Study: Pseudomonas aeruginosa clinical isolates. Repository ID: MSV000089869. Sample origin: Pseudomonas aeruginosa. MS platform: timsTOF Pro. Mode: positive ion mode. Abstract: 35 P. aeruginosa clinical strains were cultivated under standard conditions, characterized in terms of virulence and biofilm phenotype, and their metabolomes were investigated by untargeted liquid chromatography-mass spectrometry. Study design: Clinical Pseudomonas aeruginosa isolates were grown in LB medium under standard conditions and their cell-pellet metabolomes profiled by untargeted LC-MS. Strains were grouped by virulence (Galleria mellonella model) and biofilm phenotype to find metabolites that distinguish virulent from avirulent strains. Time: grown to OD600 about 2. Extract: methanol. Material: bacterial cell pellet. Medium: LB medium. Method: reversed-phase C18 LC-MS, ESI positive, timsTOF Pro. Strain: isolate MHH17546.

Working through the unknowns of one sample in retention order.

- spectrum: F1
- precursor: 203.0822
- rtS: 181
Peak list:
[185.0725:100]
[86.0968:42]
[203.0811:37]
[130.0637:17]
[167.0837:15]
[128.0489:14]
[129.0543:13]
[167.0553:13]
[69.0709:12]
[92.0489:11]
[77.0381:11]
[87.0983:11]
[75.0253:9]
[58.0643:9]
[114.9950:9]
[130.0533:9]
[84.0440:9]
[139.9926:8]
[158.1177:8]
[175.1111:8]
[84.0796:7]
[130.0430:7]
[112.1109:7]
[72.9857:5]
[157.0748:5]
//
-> Neutral losses: H2O to 185.0725. Composition C11H11N2O2+; not identified further. A better scan would help confirm this.

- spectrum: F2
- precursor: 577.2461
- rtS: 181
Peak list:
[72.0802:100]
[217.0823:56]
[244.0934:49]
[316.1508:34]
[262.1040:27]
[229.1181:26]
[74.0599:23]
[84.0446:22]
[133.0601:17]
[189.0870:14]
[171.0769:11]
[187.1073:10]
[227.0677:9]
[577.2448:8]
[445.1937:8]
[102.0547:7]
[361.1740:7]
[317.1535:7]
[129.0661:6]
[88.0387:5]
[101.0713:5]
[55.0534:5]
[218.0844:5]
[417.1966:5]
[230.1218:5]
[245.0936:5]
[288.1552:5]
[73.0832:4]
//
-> Ion C22H37N6O12+, likely [M+H]+ of C22H36N6O12; structure open.
Ranked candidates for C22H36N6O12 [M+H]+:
  0.10 CC(C)C(NC(=O)C(CC(=O)O)NC(=O)C(N)C(C)O)C(=O)NC(CCC(=O)O)C(=O)NC(CC(N)=O)C(=O)O (in silico)
  0.90 something else

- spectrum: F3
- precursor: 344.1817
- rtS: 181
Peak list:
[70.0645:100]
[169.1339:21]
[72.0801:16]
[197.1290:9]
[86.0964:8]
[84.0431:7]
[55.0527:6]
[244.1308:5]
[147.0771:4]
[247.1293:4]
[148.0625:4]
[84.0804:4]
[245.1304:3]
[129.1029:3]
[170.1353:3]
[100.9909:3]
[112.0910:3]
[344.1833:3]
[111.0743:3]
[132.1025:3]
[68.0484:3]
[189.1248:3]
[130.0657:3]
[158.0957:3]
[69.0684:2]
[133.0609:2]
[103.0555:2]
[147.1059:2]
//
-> Tentatively Pro-Val-Glu, CC(C)C(NC(=O)C1CCCN1)C(=O)NC(CCC(=O)O)C(=O)O or a related isomer (C15H25N3O6, [M+H]+).
Ranked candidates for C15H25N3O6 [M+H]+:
  0.21 Pro-Val-Glu, CC(C)C(NC(=O)C1CCCN1)C(=O)NC(CCC(=O)O)C(=O)O
  0.79 something else
